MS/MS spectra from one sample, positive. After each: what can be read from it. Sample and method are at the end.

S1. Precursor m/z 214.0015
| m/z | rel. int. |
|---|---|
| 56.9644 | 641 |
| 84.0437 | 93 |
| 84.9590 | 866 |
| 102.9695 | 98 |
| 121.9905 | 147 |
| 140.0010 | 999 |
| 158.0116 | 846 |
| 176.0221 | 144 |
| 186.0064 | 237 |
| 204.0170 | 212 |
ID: Reads as calcium adduct ion (CaC6H8NO5+). RT 116 s.

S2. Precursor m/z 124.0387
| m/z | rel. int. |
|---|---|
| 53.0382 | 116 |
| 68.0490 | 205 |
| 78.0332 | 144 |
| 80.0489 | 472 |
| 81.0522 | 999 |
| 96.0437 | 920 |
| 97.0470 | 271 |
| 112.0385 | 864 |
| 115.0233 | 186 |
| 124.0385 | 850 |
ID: C6H6NO2+; most likely C6H5NO2 as [M+H]+. No structure assigned. RT 116 s.
Fragment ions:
- m/z 53.0382 C4H5+ (C2HNO2 lost)
- m/z 68.0490 C4H6N+ (C2O2 lost)
- m/z 78.0332 C5H4N+ (CH2O2 lost)
- m/z 80.0489 C5H6N+ (CO2 lost)
- m/z 96.0437 C5H6NO+ (CO lost)
- m/z 124.0385 C6H6NO2+ (precursor)

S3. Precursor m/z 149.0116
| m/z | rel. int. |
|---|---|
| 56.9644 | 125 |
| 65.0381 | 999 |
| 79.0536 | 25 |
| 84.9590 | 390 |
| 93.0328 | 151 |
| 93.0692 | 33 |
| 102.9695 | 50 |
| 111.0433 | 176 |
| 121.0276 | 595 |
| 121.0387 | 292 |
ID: No annotation. RT 116 s.

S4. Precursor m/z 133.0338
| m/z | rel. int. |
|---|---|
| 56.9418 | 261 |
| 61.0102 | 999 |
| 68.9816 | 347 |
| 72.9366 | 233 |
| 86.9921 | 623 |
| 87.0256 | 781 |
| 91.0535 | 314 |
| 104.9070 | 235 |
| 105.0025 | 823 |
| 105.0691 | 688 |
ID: C5H9O2S+; most likely C5H8O2S as [M+H]+. No structure assigned. Much of the strong signal is not assigned to this ion. RT 117 s.

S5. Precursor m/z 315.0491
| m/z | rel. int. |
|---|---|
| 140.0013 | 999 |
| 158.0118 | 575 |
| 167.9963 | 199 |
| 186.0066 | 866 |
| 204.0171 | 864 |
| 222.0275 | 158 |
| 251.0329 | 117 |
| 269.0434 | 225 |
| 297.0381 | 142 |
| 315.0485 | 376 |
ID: Reads as calcium adduct ion (CaC10H15N2O7+). RT 117 s.

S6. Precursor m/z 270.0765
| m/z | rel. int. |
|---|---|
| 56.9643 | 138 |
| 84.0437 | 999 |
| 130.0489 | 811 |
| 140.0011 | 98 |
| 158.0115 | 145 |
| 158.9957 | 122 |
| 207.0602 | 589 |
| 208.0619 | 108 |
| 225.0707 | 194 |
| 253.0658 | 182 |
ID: Fragments with one fitting formula: 130.0489 C5H8NO3+, 84.0437 C4H6NO+. RT 119 s.

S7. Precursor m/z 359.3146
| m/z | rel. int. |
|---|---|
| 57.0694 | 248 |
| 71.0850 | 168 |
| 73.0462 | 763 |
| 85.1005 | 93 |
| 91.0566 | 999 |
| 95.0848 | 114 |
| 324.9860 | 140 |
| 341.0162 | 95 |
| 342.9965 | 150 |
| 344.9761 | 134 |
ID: Ion formula C21H43O4+; adduct and structure open. Much of the strong signal is not assigned to this ion. RT 119 s.

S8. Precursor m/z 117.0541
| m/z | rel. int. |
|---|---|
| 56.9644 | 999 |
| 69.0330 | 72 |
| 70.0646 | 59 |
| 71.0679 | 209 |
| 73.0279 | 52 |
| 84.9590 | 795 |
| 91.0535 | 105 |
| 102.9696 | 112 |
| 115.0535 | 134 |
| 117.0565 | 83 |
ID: Tentative composition C5H9O3+. This spectrum alone may not be enough to confirm it. Much of the strong signal is not assigned to this ion. RT 119 s.

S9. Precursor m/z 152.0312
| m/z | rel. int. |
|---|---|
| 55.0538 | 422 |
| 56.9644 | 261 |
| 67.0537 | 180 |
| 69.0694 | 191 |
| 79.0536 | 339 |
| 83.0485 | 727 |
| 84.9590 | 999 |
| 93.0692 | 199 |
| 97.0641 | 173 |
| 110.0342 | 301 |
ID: Ion formula C5H7NNaO3+; adduct and structure open. Another ion of the same compound would help confirm this. Much of the strong signal is not assigned to this ion. RT 119 s.

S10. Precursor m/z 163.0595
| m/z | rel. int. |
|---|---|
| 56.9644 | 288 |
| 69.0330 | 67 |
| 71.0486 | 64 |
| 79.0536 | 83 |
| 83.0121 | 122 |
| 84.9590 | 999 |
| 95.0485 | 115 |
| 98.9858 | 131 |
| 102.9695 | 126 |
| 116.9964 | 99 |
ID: Tentative composition C6H11O5+. Much of the strong signal is not assigned to this ion. RT 120 s.

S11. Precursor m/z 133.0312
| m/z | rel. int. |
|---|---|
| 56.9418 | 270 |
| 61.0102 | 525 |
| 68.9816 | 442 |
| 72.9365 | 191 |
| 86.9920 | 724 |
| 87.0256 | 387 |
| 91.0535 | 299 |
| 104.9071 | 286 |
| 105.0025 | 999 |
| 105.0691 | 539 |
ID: Tentative composition C5H9O2S+. This scan alone may not settle the call. Much of the strong signal is not assigned to this ion. RT 121 s.

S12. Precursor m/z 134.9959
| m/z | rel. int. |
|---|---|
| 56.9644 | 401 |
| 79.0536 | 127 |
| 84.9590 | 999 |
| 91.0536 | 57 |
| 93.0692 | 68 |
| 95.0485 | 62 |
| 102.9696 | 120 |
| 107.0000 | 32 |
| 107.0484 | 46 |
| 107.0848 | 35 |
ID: Reads as calcium adduct ion (CaC2H7O4+). RT 121 s.

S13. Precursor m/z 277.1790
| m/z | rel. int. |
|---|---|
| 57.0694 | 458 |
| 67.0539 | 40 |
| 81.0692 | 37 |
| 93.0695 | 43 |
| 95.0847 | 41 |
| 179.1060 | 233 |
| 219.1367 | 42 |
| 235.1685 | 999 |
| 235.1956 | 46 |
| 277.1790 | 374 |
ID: Tentatively (2,6-ditert-butyl-4-formylphenyl) acetate, CC(=O)Oc1c(C(C)(C)C)cc(C=O)cc1C(C)(C)C or a related isomer (C17H24O3, [M+H]+). RT 121 s.
Fragment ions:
- m/z 57.0694 C4H9+
- m/z 67.0539 C5H7+
- m/z 93.0695 C7H9+
- m/z 95.0847 C7H11+
- m/z 179.1060 C11H15O2+ (C6H10O lost)
- m/z 219.1367 C14H19O2+ (C3H6O lost)
- m/z 235.1685 C15H23O2+ (C2H2O lost)
- m/z 277.1790 C17H25O3+ (precursor)
Chance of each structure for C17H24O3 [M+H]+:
- (2,6-ditert-butyl-4-formylphenyl) acetate, CC(=O)Oc1c(C(C)(C)C)cc(C=O)cc1C(C)(C)C: 0.29
- (2,4-ditert-butyl-6-formylphenyl) acetate, CC(=O)Oc1c(C=O)cc(C(C)(C)C)cc1C(C)(C)C: 0.05
- (3,6-ditert-butyl-2-formylphenyl) acetate, CC(=O)Oc1c(C(C)(C)C)ccc(C(C)(C)C)c1C=O: 0.03
- CC(=O)OC=C1C=C(C(C)(C)C)C(=O)C(C(C)(C)C)=C1: 0.03
- other: 0.60

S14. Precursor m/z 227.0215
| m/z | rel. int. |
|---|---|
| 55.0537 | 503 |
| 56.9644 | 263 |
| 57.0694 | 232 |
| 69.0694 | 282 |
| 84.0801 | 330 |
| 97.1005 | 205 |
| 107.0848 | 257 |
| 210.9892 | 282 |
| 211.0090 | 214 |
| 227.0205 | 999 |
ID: Fragments with one fitting formula: 69.0694 C5H9+, 57.0694 C4H9+, 55.0537 C4H7+. RT 122 s.

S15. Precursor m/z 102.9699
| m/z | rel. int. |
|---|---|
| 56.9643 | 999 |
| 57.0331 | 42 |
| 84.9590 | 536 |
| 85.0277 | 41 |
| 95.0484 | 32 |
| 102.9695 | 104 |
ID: Reads as calcium adduct ion (CaCH3O3+). RT 123 s.

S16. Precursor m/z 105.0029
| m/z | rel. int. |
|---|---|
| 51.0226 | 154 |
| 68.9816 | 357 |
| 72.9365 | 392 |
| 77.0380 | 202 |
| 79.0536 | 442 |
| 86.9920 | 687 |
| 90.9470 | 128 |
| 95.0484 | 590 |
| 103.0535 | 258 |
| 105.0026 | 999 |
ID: Mass differences fit H2O to 86.9920, 2 H2O to 68.9816. RT 123 s.

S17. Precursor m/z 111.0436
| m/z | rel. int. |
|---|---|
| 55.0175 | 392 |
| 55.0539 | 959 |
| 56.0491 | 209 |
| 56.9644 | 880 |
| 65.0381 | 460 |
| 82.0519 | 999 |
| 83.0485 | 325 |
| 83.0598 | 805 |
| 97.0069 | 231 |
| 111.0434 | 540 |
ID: C6H7O2+; most likely C6H6O2 as [M+H]+. No structure assigned. RT 123 s.

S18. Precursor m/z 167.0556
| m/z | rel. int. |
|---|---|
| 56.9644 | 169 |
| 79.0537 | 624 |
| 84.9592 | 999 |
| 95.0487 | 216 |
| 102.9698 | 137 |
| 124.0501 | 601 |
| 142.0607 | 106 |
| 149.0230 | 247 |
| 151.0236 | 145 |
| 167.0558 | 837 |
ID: Tentative composition C6H7N4O2+. This spectrum alone may not be enough to confirm it. RT 123 s.

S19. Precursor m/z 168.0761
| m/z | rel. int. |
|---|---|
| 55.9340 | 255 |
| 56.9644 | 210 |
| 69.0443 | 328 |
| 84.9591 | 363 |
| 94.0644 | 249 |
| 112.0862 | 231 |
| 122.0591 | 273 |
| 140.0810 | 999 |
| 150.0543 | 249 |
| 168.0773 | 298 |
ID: Tentative composition C7H10N3O2+. RT 124 s.
Fragment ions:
- m/z 69.0443 C3H5N2+ (C4H5NO2 lost)
- m/z 94.0644 C6H8N+ (CH2N2O2 lost)
- m/z 112.0862 C5H10N3+ (C2O2 lost)
- m/z 140.0810 C6H10N3O+ (CO lost)
- m/z 168.0773 C7H10N3O2+ (precursor)

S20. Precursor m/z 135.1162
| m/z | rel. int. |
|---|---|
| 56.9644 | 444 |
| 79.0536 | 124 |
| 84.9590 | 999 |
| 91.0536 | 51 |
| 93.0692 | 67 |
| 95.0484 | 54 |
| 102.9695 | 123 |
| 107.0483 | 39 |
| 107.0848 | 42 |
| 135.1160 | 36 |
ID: Tentative composition C10H15+. Another ion of the same compound would help confirm this. Much of the strong signal is not assigned to this ion. RT 124 s.

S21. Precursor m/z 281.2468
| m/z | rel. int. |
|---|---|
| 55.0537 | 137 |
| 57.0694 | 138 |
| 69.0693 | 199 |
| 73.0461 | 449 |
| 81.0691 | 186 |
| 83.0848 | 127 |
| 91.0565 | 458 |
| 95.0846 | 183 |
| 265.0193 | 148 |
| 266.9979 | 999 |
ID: Ion formula C18H33O2+; adduct and structure open. Much of the strong signal is not assigned to this ion. RT 125 s.

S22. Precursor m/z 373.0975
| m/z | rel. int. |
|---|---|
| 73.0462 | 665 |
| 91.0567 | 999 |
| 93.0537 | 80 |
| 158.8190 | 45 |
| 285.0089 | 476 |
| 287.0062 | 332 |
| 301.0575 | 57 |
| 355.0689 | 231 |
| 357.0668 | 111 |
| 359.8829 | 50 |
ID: Likely siloxane background ion. RT 125 s.

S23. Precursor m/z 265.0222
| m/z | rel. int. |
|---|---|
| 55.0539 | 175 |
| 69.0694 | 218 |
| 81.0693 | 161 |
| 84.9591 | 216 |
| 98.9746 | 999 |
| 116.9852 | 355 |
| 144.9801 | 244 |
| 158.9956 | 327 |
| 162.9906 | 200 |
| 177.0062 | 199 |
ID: Reads as calcium adduct ion (CaC7H13O8+). This scan alone may not settle the call. RT 126 s.

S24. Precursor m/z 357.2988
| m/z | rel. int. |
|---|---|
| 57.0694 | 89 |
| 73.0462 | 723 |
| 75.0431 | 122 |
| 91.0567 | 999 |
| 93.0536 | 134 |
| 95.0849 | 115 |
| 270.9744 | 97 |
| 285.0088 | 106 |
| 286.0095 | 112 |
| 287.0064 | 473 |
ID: Tentative composition C21H41O4+. Much of the strong signal is not assigned to this ion. RT 126 s.

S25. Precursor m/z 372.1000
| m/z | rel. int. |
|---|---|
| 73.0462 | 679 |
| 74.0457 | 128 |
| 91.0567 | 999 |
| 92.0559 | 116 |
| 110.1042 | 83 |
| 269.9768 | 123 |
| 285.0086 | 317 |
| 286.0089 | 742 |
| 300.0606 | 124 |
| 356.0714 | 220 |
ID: Not annotated. RT 126 s.

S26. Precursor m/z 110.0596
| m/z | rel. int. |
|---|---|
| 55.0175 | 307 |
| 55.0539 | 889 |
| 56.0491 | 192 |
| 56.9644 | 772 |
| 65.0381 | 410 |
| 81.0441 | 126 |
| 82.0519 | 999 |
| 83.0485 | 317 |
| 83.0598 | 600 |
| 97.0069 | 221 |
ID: Ion formula C6H8NO+; adduct and structure open. This scan alone may not settle the call. Much of the strong signal is not assigned to this ion. RT 127 s.

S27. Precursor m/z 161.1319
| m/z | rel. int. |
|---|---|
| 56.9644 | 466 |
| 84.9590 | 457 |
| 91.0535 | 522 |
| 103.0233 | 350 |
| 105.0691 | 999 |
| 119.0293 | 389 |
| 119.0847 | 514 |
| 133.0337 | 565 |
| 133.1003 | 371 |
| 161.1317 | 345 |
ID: Ion formula C12H17+; adduct and structure open. RT 127 s.

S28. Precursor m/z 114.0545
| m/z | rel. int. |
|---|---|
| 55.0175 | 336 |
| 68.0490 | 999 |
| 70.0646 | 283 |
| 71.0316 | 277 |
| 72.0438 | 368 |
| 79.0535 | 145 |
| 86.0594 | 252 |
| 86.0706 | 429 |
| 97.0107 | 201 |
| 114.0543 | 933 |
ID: C5H8NO2+; most likely C5H7NO2 as [M+H]+. No structure assigned. RT 128 s.
Fragment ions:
- m/z 55.0175 C3H3O+ (C2H5NO lost)
- m/z 68.0490 C4H6N+ (CH2O2 lost)
- m/z 70.0646 C4H8N+ (CO2 lost)
- m/z 72.0438 C3H6NO+ (C2H2O lost)
- m/z 86.0594 C4H8NO+ (CO lost)
- m/z 114.0543 C5H8NO2+ (precursor)

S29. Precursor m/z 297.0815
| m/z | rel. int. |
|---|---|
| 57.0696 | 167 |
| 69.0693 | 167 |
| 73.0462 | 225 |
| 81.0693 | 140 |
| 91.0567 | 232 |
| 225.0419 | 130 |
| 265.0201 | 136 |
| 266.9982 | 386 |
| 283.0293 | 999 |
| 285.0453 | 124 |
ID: Fragments with one fitting formula: 81.0693 C6H9+, 69.0693 C5H9+, 57.0696 C4H9+. RT 128 s.

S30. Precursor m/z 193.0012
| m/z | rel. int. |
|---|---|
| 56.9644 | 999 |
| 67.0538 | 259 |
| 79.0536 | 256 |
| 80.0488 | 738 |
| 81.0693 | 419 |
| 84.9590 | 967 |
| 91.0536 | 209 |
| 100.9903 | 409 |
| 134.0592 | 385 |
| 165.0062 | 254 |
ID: Reads as calcium adduct ion (CaC4H9O6+). RT 129 s.

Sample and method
Source: Homo sapiens
Instrument: Orbitrap Fusion Lumos
Sample: group: suite 2 material C; method: C18 HSS T3, positive mode; material: plasma (NIST RM 8231 suite); extract: cold ethanol protein precipitation
Title: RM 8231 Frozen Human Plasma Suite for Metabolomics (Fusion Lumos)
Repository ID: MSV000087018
